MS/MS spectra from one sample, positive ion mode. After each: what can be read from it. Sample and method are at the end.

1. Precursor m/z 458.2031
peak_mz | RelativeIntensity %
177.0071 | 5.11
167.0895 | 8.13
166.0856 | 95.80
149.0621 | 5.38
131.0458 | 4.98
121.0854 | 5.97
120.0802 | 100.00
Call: Best ion formula, uncertain: C21H32NO10+. Class: Carboxylic acids and derivatives. Estimated probability 0.87. Retention time: 35 s.
Peak formulas, by exact mass: m/z 166.0856 C9H12NO2+; m/z 120.0802 C8H10N+

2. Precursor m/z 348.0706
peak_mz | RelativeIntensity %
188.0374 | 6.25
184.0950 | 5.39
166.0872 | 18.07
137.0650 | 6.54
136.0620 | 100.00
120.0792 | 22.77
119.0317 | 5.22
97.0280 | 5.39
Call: Likely 3'-AMP, Nc1ncnc2c1ncn2C1OC(CO)C(OP(=O)(O)O)C1O or a close isomer (C10H14N5O7P, [M+H]+). Class: Purine nucleotides. Estimated probability 0.75. Retention time: 36 s.
Peak formulas, by exact mass: m/z 136.0620 C5H6N5+; m/z 97.0280 C5H5O2+
Candidates for C10H14N5O7P [M+H]+, with the chance of each: 30% 2'-Adenylic acid, Nc1ncnc2c1ncn2C1OC(CO)C(O)C1OP(=O)(O)O; 11% 3'-AMP, Nc1ncnc2c1ncn2C1OC(CO)C(OP(=O)(O)O)C1O; 6% Nc1ncnc2c1ncn2C1OC(CO)C(O)(P(=O)(O)O)C1O; 4% Nc1ncnc2c1ncn2C1OC(CO)C2OP(O)(O)(O)OC21; 4% Nc1ncnc2c1ncn2C1(P(=O)(O)O)OC(CO)C(O)C1O; 45% something else

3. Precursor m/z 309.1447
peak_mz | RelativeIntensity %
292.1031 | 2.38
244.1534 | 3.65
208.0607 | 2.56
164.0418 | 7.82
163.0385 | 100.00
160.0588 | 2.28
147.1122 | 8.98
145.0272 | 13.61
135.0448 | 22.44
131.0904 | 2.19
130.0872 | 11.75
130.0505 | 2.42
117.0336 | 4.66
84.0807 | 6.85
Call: Tentatively Caffeoyl lysine, NC(CCCCNC(=O)C=Cc1ccc(O)c(O)c1)C(=O)O (C15H20N2O5, [M+H]+). Estimated probability 0.54. Retention time: 39 s.
Peak formulas, by exact mass: m/z 163.0385 C9H7O3+; m/z 147.1122 C6H15N2O2+; m/z 135.0448 C8H7O2+; m/z 117.0336 C8H5O+; m/z 84.0807 C5H10N+
Candidates for C15H20N2O5 [M+H]+, with the chance of each: 54% Caffeoyl lysine, NC(CCCCNC(=O)C=Cc1ccc(O)c(O)c1)C(=O)O; 8% NCCCCC(NC(=O)C=Cc1ccc(O)c(O)c1)C(=O)O (in silico); 38% something else

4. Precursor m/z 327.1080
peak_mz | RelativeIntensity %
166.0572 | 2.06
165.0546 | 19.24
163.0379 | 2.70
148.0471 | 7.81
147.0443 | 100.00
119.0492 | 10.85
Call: Likely Coumaroyl Hexoside, O=C(C=Cc1ccc(O)cc1)OC1OC(CO)C(O)C(O)C1O or a close isomer (C15H18O8, [M+H]+). Estimated probability 0.80. Retention time: 72 s.
Peak formulas, by exact mass: m/z 165.0546 C9H9O3+; m/z 147.0443 C9H7O2+; m/z 119.0492 C8H7O+
Candidates for C15H18O8 [M+H]+, with the chance of each: 16% Coumaroyl Hexoside, O=C(C=Cc1ccc(O)cc1)OC1OC(CO)C(O)C(O)C1O; 7% O=C(O)C=Cc1ccc(OC2OC(CO)C(O)C(O)C2O)cc1; 4% O=C(C=Cc1ccccc1O)OC1OC(CO)C(O)C(O)C1O; 3% O=C(C=Cc1ccc(O)cc1)OCC1OC(O)C(O)C(O)C1O; 3% O=c1ccc2c(o1)CC(OC1OC(CO)C(O)C(O)C1O)C=C2; 67% something else

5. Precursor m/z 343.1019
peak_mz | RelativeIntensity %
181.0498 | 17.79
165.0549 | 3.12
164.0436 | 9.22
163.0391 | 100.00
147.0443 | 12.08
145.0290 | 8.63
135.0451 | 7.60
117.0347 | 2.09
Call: Tentatively Caffeic acid hexoside, O=C(C=Cc1ccc(O)c(O)c1)OC1OC(CO)C(O)C(O)C1O or a related isomer (C15H18O9, [M+H]+). Estimated probability 0.51. Retention time: 74 s.
Peak formulas, by exact mass: m/z 181.0498 C9H9O4+; m/z 163.0391 C9H7O3+; m/z 147.0443 C9H7O2+; m/z 145.0290 C9H5O2+
Candidates for C15H18O9 [M+H]+, with the chance of each: 51% Caffeic acid hexoside, O=C(C=Cc1ccc(O)c(O)c1)OC1OC(CO)C(O)C(O)C1O; 4% Caffeic acid 3-glucoside, O=C(O)C=Cc1ccc(O)c(OC2OC(CO)C(O)C(O)C2O)c1; 45% something else

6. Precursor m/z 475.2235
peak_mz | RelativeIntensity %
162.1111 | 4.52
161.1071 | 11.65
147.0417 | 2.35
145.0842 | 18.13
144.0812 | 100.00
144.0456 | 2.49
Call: Low-mass fragments fit 161.1071 C10H13N2+, 144.0812 C10H10N+. Retention time: 77 s.

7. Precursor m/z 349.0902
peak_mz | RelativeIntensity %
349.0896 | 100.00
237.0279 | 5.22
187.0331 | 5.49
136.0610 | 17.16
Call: Best ion formula, uncertain: C15H18NaO8+. A better scan would help confirm this. Retention time: 119 s.

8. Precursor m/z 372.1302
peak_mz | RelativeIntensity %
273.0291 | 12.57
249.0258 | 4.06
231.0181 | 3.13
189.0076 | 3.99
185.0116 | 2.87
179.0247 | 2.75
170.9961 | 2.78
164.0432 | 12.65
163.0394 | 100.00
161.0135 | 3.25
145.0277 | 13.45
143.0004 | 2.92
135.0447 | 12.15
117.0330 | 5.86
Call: Tentatively Chlorogenic Acid, O=C(C=Cc1ccc(O)c(O)c1)OC1CC(O)(C(=O)O)CC(O)C1O (C16H18O9, [M+NH4]+). Another ion of the same compound would help confirm this. Estimated probability 0.54. Retention time: 136 s.
Peak formulas, by exact mass: m/z 163.0394 C9H7O3+; m/z 145.0277 C9H5O2+; m/z 135.0447 C8H7O2+; m/z 117.0330 C8H5O+

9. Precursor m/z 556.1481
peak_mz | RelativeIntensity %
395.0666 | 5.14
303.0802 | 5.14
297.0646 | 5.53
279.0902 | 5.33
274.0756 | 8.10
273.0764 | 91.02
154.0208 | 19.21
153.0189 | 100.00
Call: Best ion formula, uncertain: C24H30NO12S+. Estimated probability 0.69. Retention time: 181 s.
Peak formulas, by exact mass: m/z 297.0646 C10H17O8S+; m/z 279.0902 C11H19O6S+; m/z 273.0764 C15H13O5+; m/z 153.0189 C7H5O4+

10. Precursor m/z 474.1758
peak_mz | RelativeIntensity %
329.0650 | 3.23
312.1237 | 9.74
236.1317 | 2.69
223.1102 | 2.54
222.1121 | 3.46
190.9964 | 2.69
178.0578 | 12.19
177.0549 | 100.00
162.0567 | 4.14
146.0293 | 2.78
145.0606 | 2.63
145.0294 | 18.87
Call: Best ion formula, uncertain: C24H28NO9+. Another ion of the same compound would help confirm this. Estimated probability 0.59. Retention time: 190 s.
Peak formulas, by exact mass: m/z 312.1237 C18H18NO4+; m/z 177.0549 C10H9O3+

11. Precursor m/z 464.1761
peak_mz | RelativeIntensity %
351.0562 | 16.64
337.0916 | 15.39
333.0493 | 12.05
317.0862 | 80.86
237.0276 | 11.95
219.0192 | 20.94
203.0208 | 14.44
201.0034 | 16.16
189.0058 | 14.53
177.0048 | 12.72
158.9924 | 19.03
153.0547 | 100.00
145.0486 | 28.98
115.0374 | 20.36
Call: Likely Gaultherin, COC(=O)c1ccccc1OC1OC(COC2OCC(O)C(O)C2O)C(O)C(O)C1O or a close isomer (C19H26O12, [M+NH4]+). Estimated probability 0.84. Retention time: 202 s.
Peak formulas, by exact mass: m/z 351.0562 C12H15O12+; m/z 337.0916 C16H17O8+; m/z 317.0862 C13H17O9+; m/z 237.0276 C10H7NO6+•; m/z 201.0034 C7H5O7+; m/z 158.9924 C5H3O6+; m/z 153.0547 C8H9O3+; m/z 145.0486 C6H9O4+
Candidates for C19H26O12 [M+NH4]+, with the chance of each: 27% Gaultherin, COC(=O)c1ccccc1OC1OC(COC2OCC(O)C(O)C2O)C(O)C(O)C1O; 73% something else

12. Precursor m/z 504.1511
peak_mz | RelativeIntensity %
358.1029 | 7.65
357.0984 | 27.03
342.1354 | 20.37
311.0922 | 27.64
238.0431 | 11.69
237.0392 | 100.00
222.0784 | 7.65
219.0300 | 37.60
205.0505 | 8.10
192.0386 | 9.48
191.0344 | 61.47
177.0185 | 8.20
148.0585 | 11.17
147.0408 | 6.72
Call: C24H26NO11+; most likely C24H25NO11 as [M+H]+. No structure assigned. Estimated probability 0.83. Retention time: 222 s.
Peak formulas, by exact mass: m/z 357.0984 C22H15NO4+•; m/z 311.0922 C18H15O5+; m/z 237.0392 C11H9O6+; m/z 191.0344 C10H7O4+; m/z 177.0185 C9H5O4+

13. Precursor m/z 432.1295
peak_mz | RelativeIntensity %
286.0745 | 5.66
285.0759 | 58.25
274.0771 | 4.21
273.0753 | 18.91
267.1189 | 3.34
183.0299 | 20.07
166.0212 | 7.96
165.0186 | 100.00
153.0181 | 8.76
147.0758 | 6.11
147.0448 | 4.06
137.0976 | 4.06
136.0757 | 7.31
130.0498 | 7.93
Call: Best ion formula, uncertain: C21H22NO9+. A better scan would help confirm this. Estimated probability 0.66. Retention time: 223 s.
Peak formulas, by exact mass: m/z 285.0759 C16H13O5+; m/z 273.0753 C15H13O5+; m/z 165.0186 C8H5O4+; m/z 153.0181 C7H5O4+; m/z 147.0448 C9H7O2+; m/z 136.0757 C8H10NO+; m/z 130.0498 C5H8NO3+

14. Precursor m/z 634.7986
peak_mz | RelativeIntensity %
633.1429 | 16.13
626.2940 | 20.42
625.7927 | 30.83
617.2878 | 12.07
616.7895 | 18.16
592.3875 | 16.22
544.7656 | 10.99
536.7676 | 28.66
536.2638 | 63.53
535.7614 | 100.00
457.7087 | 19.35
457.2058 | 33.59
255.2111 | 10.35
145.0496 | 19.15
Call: Low-mass fragments fit 145.0496 C6H9O4+. Retention time: 231 s.

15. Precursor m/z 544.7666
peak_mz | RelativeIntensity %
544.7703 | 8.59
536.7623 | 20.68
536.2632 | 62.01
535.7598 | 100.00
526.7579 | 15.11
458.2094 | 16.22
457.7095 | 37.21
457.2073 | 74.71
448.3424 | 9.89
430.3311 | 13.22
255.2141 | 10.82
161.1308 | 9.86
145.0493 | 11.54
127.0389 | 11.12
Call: Low-mass fragments fit 127.0389 C6H7O3+. Retention time: 235 s.

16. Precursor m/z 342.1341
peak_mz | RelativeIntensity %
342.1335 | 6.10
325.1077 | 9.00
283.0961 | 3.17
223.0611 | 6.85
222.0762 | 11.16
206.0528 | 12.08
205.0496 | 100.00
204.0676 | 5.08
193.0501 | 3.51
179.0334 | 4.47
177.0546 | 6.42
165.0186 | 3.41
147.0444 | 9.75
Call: [M+H]+ of C19H19NO5, probably O=C1CC(c2ccc(O)cc2)Oc2cc(O)c(C3CCCN3)c(O)c21. Estimated probability 0.77. Retention time: 247 s.
Peak formulas, by exact mass: m/z 342.1335 C19H20NO5+ precursor; m/z 325.1077 C19H17O5+ loss of NH3; m/z 222.0762 C11H12NO4+; m/z 205.0496 C11H9O4+; m/z 179.0334 C9H7O4+; m/z 177.0546 C10H9O3+; m/z 147.0444 C9H7O2+
Candidates for C19H19NO5 [M+H]+, with the chance of each: 77% O=C1CC(c2ccc(O)cc2)Oc2cc(O)c(C3CCCN3)c(O)c21; 23% something else

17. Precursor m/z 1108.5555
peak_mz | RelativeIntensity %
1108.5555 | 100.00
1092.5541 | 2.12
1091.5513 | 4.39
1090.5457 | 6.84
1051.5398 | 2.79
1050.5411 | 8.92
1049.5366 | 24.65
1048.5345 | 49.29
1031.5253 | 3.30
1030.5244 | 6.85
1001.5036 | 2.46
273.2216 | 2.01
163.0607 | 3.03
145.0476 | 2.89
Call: Mass differences fit H2O to 1090.5457, C2H4O2 to 1048.5345. Retention time: 255 s.

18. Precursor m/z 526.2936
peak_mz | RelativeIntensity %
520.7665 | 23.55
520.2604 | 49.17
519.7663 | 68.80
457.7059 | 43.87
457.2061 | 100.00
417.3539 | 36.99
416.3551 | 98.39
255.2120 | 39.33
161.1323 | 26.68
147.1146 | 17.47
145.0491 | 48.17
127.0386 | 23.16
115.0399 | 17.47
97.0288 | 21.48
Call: Low-mass fragments fit 161.1323 C12H17+, 127.0386 C6H7O3+, 97.0288 C5H5O2+. Retention time: 256 s.

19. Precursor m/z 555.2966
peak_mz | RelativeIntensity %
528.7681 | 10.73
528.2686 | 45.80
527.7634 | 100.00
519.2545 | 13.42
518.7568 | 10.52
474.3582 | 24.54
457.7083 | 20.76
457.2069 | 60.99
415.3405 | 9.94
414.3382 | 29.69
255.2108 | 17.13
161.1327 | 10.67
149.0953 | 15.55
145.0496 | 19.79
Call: Low-mass fragments fit 161.1327 C12H17+, 145.0496 C6H9O4+. Retention time: 258 s.

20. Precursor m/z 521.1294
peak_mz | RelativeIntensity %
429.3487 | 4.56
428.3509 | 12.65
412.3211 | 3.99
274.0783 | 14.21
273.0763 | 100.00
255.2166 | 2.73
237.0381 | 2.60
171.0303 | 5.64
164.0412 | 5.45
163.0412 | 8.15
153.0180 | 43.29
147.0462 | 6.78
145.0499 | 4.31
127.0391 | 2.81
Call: C24H25O13+; most likely C24H24O13 as [M+H]+. No structure assigned. A better scan would help confirm this. Estimated probability 0.90. Retention time: 260 s.
Peak formulas, by exact mass: m/z 273.0763 C15H13O5+; m/z 153.0180 C7H5O4+; m/z 145.0499 C6H9O4+
Candidates for C24H24O13 [M+H]+, with the chance of each: 12% O=C(O)CC(=O)OCC1OC(Oc2cc(O)c3c(c2)OC(c2ccc(O)cc2)CC3=O)C(O)C(O)C1O; 88% something else

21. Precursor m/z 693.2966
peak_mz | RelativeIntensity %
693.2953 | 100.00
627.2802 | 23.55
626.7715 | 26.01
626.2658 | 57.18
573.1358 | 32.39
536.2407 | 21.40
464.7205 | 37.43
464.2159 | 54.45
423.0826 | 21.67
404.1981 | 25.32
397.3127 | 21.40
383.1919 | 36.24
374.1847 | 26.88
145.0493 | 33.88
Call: No annotation. Retention time: 266 s.

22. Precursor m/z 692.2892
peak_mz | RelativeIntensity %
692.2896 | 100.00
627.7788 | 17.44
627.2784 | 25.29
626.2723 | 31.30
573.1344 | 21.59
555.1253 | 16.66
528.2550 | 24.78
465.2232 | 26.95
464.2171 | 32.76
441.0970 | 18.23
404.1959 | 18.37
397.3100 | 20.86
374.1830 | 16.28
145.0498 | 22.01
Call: Low-mass fragments fit 145.0498 C6H9O4+. Retention time: 267 s.

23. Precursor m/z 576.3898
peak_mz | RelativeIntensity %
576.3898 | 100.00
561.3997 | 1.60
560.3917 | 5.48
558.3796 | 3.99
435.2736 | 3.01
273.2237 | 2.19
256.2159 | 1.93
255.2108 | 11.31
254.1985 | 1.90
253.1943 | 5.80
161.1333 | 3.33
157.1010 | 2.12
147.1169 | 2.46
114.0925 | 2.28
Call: Tentatively 3beta-{O-glucopyranosyloxy}-22alphaN-spirosol-5-ene, CC1CCC2(NC1)OC1CC3C4CC=C5CC(OC6OC(CO)C(O)C(O)C6O)CCC5(C)C4CCC3(C)C1C2C or a related isomer (C33H53NO7, [M+H]+). Estimated probability 0.57. Retention time: 270 s.
Peak formulas, by exact mass: m/z 576.3898 C33H54NO7+ precursor; m/z 558.3796 C33H52NO6+ loss of H2O; m/z 435.2736 C25H39O6+; m/z 255.2108 C19H27+; m/z 253.1943 C19H25+; m/z 161.1333 C12H17+; m/z 157.1010 C12H13+; m/z 147.1169 C11H15+
Candidates for C33H53NO7 [M+H]+, with the chance of each: 57% 3beta-{O-glucopyranosyloxy}-22alphaN-spirosol-5-ene, CC1CCC2(NC1)OC1CC3C4CC=C5CC(OC6OC(CO)C(O)C(O)C6O)CCC5(C)C4CCC3(C)C1C2C; 4% CC1CC(O)C2C(C)C3C(CC4C5CC=C6CC(OC7OC(CO)C(O)C(O)C7O)CCC6(C)C5CCC43C)N2C1; 39% something else

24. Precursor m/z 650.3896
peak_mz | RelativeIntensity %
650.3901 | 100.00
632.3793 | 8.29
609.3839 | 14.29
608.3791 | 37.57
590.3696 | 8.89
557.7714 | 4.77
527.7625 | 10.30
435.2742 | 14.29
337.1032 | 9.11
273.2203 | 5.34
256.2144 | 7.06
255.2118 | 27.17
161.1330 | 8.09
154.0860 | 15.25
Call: Best ion formula, uncertain: C35H56NO10+. Estimated probability 0.74. Retention time: 271 s.
Peak formulas, by exact mass: m/z 650.3901 C35H56NO10+ precursor; m/z 632.3793 C35H54NO9+ loss of H2O; m/z 608.3791 C33H54NO9+ loss of C2H2O; m/z 590.3696 C33H52NO8+ loss of C2H4O2; m/z 435.2742 C25H39O6+; m/z 273.2203 C19H29O+; m/z 161.1330 C12H17+; m/z 154.0860 C8H12NO2+

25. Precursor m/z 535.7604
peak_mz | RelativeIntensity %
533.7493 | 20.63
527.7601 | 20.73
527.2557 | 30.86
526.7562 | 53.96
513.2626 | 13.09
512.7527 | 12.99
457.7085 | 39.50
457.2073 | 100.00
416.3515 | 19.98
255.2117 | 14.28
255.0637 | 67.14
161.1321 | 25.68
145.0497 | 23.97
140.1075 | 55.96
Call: Low-mass fragments fit 161.1321 C12H17+, 145.0497 C6H9O4+, 140.1075 C8H14NO+. Retention time: 271 s.

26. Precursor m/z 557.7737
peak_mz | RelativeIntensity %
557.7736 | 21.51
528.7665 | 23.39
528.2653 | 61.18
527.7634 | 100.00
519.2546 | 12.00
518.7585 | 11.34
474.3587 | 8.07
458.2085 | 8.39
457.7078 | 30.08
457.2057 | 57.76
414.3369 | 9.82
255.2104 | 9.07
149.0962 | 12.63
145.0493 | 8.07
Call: Mass differences fit CH2O to 527.7634. Low-mass fragments fit 149.0962 C10H13O+. Retention time: 272 s.

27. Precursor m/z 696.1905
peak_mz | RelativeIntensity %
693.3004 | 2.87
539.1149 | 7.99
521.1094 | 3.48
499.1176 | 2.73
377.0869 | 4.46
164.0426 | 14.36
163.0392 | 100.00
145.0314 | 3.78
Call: Likely 3,4,5-tricaffeoylquinic acid, O=C(C=Cc1ccc(O)c(O)c1)OC1CC(O)(C(=O)O)CC(OC(=O)C=Cc2ccc(O)c(O)c2)C1OC(=O)C=Cc1ccc(O)c(O)c1 or a close isomer (C34H30O15, [M+NH4]+). Estimated probability 0.89. Retention time: 282 s.
Peak formulas, by exact mass: m/z 377.0869 C18H17O9+; m/z 163.0392 C9H7O3+
Candidates for C34H30O15 [M+NH4]+, with the chance of each: 24% 3,4,5-tricaffeoylquinic acid, O=C(C=Cc1ccc(O)c(O)c1)OC1CC(O)(C(=O)O)CC(OC(=O)C=Cc2ccc(O)c(O)c2)C1OC(=O)C=Cc1ccc(O)c(O)c1; 14% 1,3,5-Tricaffeoylquinic acid, O=C(C=Cc1ccc(O)c(O)c1)OC1CC(OC(=O)C=Cc2ccc(O)c(O)c2)(C(=O)O)CC(OC(=O)C=Cc2ccc(O)c(O)c2)C1O; 12% O=C(C=Cc1ccc(O)c(O)c1)OC1CCC(O)(C(=O)O)C(OC(=O)C=Cc2ccc(O)c(O)c2)C1OC(=O)C=Cc1ccc(O)c(O)c1; 10% O=C(C=Cc1ccc(O)c(O)c1)OC1CC(O)(C(=O)O)CC(OC(=O)C=Cc2ccc(O)c(O)c2)C1C(=O)OC=Cc1ccc(O)c(O)c1; 4% O=C(C=Cc1ccc(O)c(O)c1)OC1CC(OC(=O)C=Cc2ccc(O)c(O)c2)(C(=O)O)CC(O)C1OC(=O)C=Cc1ccc(O)c(O)c1; 36% something else

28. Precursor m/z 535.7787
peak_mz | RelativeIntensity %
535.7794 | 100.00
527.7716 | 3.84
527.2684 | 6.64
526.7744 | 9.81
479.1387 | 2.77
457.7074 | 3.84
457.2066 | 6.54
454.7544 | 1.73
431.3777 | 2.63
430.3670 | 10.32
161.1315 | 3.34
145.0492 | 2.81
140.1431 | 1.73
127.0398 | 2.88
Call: Low-mass fragments fit 140.1431 C9H18N+. Retention time: 283 s.

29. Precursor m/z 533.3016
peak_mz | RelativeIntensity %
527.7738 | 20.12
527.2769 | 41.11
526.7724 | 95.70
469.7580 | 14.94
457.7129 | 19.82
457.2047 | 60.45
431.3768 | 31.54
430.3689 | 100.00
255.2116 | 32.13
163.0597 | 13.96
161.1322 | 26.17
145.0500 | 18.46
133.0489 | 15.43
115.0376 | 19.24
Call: Low-mass fragments fit 161.1322 C12H17+. Retention time: 284 s.

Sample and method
Source given for the study: food metagenome
Mass spectrometer: maXis
Study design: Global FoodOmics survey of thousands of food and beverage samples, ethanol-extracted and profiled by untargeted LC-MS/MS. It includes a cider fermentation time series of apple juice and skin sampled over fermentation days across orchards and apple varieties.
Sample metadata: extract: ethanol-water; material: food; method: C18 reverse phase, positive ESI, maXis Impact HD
Study: GFOP - Food - Plate1-26;28
